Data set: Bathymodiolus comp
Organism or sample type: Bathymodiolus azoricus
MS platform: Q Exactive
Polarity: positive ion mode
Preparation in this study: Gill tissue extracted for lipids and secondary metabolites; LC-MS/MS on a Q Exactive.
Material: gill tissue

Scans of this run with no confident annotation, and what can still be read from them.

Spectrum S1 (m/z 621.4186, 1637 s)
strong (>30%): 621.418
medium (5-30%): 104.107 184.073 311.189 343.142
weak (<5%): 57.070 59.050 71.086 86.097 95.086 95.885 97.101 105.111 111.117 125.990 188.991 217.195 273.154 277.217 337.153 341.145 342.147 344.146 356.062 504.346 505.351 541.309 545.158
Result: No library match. No formula scored well. Small ions: 104.107 C5H14NO+, 95.086 C7H11+, 86.097 C5H12N+. Possible markers: 104.107 (choline).

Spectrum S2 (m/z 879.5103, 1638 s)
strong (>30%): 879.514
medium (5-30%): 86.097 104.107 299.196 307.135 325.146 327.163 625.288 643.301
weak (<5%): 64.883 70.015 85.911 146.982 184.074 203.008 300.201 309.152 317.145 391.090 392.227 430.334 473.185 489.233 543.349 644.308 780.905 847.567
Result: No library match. No formula scored well. Small ions: 104.107 C5H14NO+, 86.097 C5H12N+. Possible markers: 104.107 (choline).

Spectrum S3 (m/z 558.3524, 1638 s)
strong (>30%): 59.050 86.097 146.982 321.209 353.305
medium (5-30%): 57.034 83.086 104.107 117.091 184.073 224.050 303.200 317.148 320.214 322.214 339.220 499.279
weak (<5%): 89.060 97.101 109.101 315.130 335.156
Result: Main product ions: 146.982 C2H5NaO4P+, 59.050 C3H7O+. Likely the lipid LPC 19:1 (C27H54NO7P, [M+Na]+). (p = 0.75)
